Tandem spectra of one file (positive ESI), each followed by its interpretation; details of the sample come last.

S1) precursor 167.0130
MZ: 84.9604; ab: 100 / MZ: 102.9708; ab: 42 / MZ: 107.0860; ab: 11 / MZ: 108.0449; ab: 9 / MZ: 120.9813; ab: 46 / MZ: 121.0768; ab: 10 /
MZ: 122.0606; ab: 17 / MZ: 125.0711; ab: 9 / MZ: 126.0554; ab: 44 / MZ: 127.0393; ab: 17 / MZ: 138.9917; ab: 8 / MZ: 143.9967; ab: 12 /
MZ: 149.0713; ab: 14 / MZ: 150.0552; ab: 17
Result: Reads as calcium adduct ion (CaC5H7N2O2+). Retention time: 21.6 min.

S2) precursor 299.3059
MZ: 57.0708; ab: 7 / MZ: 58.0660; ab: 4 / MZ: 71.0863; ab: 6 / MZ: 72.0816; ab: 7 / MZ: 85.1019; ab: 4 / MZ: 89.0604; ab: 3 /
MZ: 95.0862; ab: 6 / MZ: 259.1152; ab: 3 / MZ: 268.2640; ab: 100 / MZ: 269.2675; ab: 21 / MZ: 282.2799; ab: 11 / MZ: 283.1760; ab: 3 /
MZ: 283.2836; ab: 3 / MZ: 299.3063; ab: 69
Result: Tentatively N-[3-(methylamino)propyl]tetradecanamide, CCCCCCCCCCCCCC(=O)NCCCNC or a related isomer (C18H38N2O, [M+H]+). Retention time: 21.7 min.
Peaks:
- 57.0708 = C4H9+
- 71.0863 = C5H11+
- 72.0816 = C4H10N+
- 85.1019 = C6H13+
- 95.0862 = C7H11+
- 268.2640 = C17H34NO+ (loss of CH5N)
- 282.2799 = C18H36NO+ (loss of NH3)
- 299.3063 = C18H39N2O+ (precursor)
Possible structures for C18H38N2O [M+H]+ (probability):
- 64% N-[3-(methylamino)propyl]tetradecanamide, CCCCCCCCCCCCCC(=O)NCCCNC
- 36% none of these

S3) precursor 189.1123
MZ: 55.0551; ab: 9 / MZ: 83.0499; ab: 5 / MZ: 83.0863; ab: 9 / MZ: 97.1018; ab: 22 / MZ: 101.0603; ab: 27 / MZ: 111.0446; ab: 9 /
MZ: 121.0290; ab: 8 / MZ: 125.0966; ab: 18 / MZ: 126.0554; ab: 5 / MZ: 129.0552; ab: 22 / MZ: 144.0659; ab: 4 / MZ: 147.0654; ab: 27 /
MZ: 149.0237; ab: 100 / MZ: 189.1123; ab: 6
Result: Likely formula C9H16O4 ([M+H]+, ion C9H17O4+). Retention time: 21.7 min.
Peaks:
- 55.0551 = C4H7+ (loss of C5H10O4)
- 83.0499 = C5H7O+ (loss of C4H10O3)
- 83.0863 = C6H11+ (loss of C3H6O4)
- 97.1018 = C7H13+ (loss of C2H4O4)
- 101.0603 = C5H9O2+ (loss of C4H8O2)
- 111.0446 = C6H7O2+ (loss of C3H10O2)
- 125.0966 = C8H13O+ (loss of CH2O2 + H2O)
- 129.0552 = C6H9O3+ (loss of C3H8O)
- 147.0654 = C6H11O4+ (loss of C3H6)
- 189.1123 = C9H17O4+ (precursor)

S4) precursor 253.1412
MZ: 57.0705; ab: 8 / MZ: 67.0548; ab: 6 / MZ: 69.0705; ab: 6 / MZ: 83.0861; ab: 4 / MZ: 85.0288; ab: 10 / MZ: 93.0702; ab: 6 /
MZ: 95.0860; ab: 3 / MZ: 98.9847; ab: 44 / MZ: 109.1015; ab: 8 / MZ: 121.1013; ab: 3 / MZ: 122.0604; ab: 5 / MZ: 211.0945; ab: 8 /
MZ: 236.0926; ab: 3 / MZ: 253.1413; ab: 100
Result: Likely formula C12H22O4 ([M+Na]+, ion C12H22NaO4+). This scan alone may not settle the call. Retention time: 21.7 min.
Peaks:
- 57.0705 = C4H9+ (loss of C8H13NaO4)
- 67.0548 = C5H7+ (loss of C7H15NaO4)
- 69.0705 = C5H9+ (loss of C7H13NaO4)
- 83.0861 = C6H11+ (loss of C6H11NaO4)
- 85.0288 = C4H5O2+ (loss of C8H17NaO2)
- 93.0702 = C7H9+ (loss of C5H13NaO4)
- 95.0860 = C7H11+ (loss of C5H11NaO4)
- 109.1015 = C8H13+ (loss of C4H9NaO4)
- 121.1013 = C9H13+ (loss of C3H9NaO4)
- 211.0945 = C9H16NaO4+ (loss of C3H6)
- 253.1413 = C12H22NaO4+ (precursor)

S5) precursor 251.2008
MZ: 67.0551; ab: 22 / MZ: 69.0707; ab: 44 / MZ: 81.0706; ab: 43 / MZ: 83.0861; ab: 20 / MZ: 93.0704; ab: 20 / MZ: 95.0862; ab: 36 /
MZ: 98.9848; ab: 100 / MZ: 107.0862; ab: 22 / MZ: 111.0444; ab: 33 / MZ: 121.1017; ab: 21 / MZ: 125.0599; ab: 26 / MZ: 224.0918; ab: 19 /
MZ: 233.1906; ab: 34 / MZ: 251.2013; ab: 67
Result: Composition C16H27O2+; not identified further. Retention time: 21.7 min.
Peaks:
- 67.0551 = C5H7+ (loss of C11H20O2)
- 69.0707 = C5H9+ (loss of C11H18O2)
- 81.0706 = C6H9+ (loss of C10H18O2)
- 83.0861 = C6H11+ (loss of C10H16O2)
- 93.0704 = C7H9+ (loss of C9H18O2)
- 95.0862 = C7H11+ (loss of C9H16O2)
- 107.0862 = C8H11+ (loss of C8H16O2)
- 111.0444 = C6H7O2+ (loss of C10H20)
- 121.1017 = C9H13+ (loss of C7H14O2)
- 125.0599 = C7H9O2+ (loss of C9H18)
- 233.1906 = C16H25O+ (loss of H2O)
- 251.2013 = C16H27O2+ (precursor)

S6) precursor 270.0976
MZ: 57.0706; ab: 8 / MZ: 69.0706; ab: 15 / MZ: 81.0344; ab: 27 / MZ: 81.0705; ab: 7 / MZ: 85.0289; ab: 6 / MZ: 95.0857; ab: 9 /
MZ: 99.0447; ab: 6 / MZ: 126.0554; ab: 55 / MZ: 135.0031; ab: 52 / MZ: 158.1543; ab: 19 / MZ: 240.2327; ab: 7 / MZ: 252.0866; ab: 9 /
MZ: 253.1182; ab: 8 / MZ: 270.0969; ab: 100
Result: Ion formula probably C12H16NO6+. The call may need more than this one scan. Retention time: 21.7 min.
Peaks:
- 57.0706 = C4H9+
- 69.0706 = C5H9+
- 81.0344 = C5H5O+ (loss of C7H11NO5)
- 81.0705 = C6H9+ (loss of C6H7NO6)
- 85.0289 = C4H5O2+ (loss of C8H11NO4)
- 95.0857 = C7H11+ (loss of C5H5NO6)
- 99.0447 = C5H7O2+ (loss of C7H9NO4)
- 126.0554 = C6H8NO2+ (loss of C6H8O4)
- 270.0969 = C12H16NO6+ (precursor)

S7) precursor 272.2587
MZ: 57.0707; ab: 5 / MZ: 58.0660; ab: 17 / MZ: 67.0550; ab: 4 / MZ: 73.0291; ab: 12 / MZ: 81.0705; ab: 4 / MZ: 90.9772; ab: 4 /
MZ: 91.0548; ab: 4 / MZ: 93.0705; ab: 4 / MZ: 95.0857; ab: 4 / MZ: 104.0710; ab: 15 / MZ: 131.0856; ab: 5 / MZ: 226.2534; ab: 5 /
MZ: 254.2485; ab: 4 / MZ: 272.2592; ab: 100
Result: Likely formula C16H33NO2 ([M+H]+, ion C16H34NO2+). Retention time: 21.6 min.
Peaks:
- 57.0707 = C4H9+
- 58.0660 = C3H8N+
- 67.0550 = C5H7+
- 73.0291 = C3H5O2+ (loss of C13H29N)
- 81.0705 = C6H9+ (loss of C10H25NO2)
- 91.0548 = C7H7+ (loss of C9H27NO2)
- 93.0705 = C7H9+ (loss of C9H25NO2)
- 95.0857 = C7H11+ (loss of C9H23NO2)
- 104.0710 = C4H10NO2+ (loss of C12H24)
- 226.2534 = C15H32N+ (loss of CH2O2)
- 254.2485 = C16H32NO+ (loss of H2O)
- 272.2592 = C16H34NO2+ (precursor)
Possible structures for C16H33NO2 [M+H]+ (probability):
- 13% 2-(Dodecyldimethylammonio)acetate, CCCCCCCCCCCC[N+](C)(C)CC(=O)[O-]
- 87% none of these

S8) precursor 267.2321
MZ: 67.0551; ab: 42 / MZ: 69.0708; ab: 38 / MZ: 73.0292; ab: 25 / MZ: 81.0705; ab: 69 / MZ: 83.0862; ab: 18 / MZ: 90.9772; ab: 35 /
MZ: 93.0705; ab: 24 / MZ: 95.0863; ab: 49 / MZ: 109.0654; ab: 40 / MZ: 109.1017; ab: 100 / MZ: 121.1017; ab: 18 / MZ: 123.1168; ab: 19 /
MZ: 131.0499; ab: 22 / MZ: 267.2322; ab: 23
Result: Likely formula C17H30O2 ([M+H]+, ion C17H31O2+). Retention time: 21.7 min.
Peaks:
- 67.0551 = C5H7+
- 69.0708 = C5H9+ (loss of C12H22O2)
- 73.0292 = C3H5O2+ (loss of C14H26)
- 81.0705 = C6H9+ (loss of C11H22O2)
- 83.0862 = C6H11+ (loss of C11H20O2)
- 93.0705 = C7H9+ (loss of C10H22O2)
- 95.0863 = C7H11+ (loss of C10H20O2)
- 109.0654 = C7H9O+ (loss of C10H22O)
- 109.1017 = C8H13+ (loss of C9H18O2)
- 121.1017 = C9H13+ (loss of C8H18O2)
- 123.1168 = C9H15+ (loss of C8H16O2)
- 267.2322 = C17H31O2+ (precursor)

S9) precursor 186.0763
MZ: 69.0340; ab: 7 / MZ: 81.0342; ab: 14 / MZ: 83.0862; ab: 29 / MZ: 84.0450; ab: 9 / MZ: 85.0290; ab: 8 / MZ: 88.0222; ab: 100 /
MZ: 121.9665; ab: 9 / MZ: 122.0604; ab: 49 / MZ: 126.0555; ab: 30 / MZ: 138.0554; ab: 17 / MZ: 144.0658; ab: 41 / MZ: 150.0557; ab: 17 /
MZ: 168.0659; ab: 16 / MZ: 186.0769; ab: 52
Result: Composition C8H12NO4+; not identified further. Retention time: 21.7 min.
Peaks:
- 69.0340 = C4H5O+ (loss of C4H7NO3)
- 81.0342 = C5H5O+ (loss of C3H7NO3)
- 83.0862 = C6H11+ (loss of C2HNO4)
- 84.0450 = C4H6NO+ (loss of C4H6O3)
- 85.0290 = C4H5O2+ (loss of C4H7NO2)
- 122.0604 = C7H8NO+ (loss of CH2O2 + H2O)
- 126.0555 = C6H8NO2+ (loss of C2H4O2)
- 138.0554 = C7H8NO2+ (loss of CH4O2)
- 144.0658 = C6H10NO3+ (loss of C2H2O)
- 150.0557 = C8H8NO2+ (loss of 2 H2O)
- 168.0659 = C8H10NO3+ (loss of H2O)
- 186.0769 = C8H12NO4+ (precursor)
Possible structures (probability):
- 21% N-Acetyl-D-Mannosamine, CC(=O)NC(C=O)C(O)C(O)C(O)CO as [M+H-2H2O]+
- 6% 2-Acetamidoglucal, CC(=O)NC1=COC(CO)C(O)C1O as [M+H-H2O]+
- 4% CC(=O)NC1C2OCC(O2)C(O)C1O as [M+H-H2O]+
- 69% none of these

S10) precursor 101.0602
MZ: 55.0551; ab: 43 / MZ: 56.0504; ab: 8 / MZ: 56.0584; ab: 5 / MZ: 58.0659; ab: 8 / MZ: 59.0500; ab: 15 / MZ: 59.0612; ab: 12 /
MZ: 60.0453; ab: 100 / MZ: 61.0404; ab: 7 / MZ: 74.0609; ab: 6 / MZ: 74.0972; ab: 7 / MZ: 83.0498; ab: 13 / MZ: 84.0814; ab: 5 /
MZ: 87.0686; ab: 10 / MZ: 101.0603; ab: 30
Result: Ion formula probably C5H9O2+. Some main peaks are unassigned, so the spectrum may be mixed. Retention time: 21.7 min.

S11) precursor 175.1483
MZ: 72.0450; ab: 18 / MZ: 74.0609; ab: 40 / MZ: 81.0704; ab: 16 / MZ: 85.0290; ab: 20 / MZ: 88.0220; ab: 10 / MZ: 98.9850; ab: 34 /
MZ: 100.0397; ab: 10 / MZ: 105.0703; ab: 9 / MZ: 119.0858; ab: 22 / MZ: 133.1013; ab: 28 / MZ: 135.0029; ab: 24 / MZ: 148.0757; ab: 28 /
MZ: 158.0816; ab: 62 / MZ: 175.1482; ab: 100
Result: Neutral losses: C3H6 to 133.1013, C4H8 to 119.0858. Low-mass fragments fit 133.1013 C10H13+, 119.0858 C9H11+, 105.0703 C8H9+, 81.0704 C6H9+. No formula scored well. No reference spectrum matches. Retention time: 21.7 min.

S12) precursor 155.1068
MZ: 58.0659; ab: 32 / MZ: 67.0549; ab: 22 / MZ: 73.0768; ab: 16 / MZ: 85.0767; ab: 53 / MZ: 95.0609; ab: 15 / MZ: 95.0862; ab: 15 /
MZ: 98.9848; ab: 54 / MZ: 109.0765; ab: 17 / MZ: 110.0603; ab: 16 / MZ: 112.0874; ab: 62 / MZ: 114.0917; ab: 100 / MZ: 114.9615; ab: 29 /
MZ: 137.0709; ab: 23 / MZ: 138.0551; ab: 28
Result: Likely formula C9H14O2 ([M+H]+, ion C9H15O2+). Retention time: 21.7 min.

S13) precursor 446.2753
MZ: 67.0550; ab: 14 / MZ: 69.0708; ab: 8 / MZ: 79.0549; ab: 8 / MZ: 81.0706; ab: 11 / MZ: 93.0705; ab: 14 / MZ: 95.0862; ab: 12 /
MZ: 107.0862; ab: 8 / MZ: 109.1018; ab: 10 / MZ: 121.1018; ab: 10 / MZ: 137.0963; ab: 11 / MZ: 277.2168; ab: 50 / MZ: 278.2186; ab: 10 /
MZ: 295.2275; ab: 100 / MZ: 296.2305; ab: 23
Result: Likely formula C22H36O8 ([M+NH4]+, ion C22H40NO8+). Retention time: 21.7 min.
Peaks:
- 67.0550 = C5H7+
- 69.0708 = C5H9+
- 79.0549 = C6H7+
- 81.0706 = C6H9+
- 93.0705 = C7H9+
- 95.0862 = C7H11+
- 107.0862 = C8H11+
- 109.1018 = C8H13+
- 121.1018 = C9H13+
- 137.0963 = C9H13O+
- 277.2168 = C18H29O2+ (loss of C4H11NO6)
- 295.2275 = C18H31O3+ (loss of C4H9NO5)

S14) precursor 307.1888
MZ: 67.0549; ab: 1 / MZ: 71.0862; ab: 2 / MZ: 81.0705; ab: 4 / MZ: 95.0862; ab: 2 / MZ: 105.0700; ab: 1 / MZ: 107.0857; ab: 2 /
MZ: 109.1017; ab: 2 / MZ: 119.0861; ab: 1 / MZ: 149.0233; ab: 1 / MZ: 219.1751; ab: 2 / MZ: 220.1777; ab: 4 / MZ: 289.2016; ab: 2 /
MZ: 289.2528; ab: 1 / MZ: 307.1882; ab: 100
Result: Ion formula probably C16H28NaO4+. Another ion of the same compound would help confirm this. Retention time: 21.7 min.
Peaks:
- 67.0549 = C5H7+
- 71.0862 = C5H11+
- 81.0705 = C6H9+
- 95.0862 = C7H11+
- 105.0700 = C8H9+
- 107.0857 = C8H11+
- 109.1017 = C8H13+ (loss of C8H15NaO4)
- 119.0861 = C9H11+ (loss of C7H17NaO4)
- 219.1751 = C15H23O+ (loss of CH5NaO3)
- 307.1882 = C16H28NaO4+ (precursor)

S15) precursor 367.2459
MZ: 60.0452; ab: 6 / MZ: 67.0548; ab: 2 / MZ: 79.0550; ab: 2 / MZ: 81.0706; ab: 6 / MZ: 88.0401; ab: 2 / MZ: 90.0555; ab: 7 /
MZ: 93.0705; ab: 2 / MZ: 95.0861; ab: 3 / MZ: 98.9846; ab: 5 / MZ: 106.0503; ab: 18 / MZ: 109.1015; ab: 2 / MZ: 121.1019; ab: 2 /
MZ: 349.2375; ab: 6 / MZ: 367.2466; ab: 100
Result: Ion formula probably C19H36NaO5+. The call may need more than this one scan. Retention time: 21.7 min.

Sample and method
Species: Cyrtopodium glutiniferum
Acquired on: Q Exactive Plus
Study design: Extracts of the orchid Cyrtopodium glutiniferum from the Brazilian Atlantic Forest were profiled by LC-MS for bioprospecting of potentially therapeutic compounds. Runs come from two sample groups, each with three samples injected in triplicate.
Preparation in this study: Orchid extracts analysed on a Q Exactive Plus mass spectrometer.
Project: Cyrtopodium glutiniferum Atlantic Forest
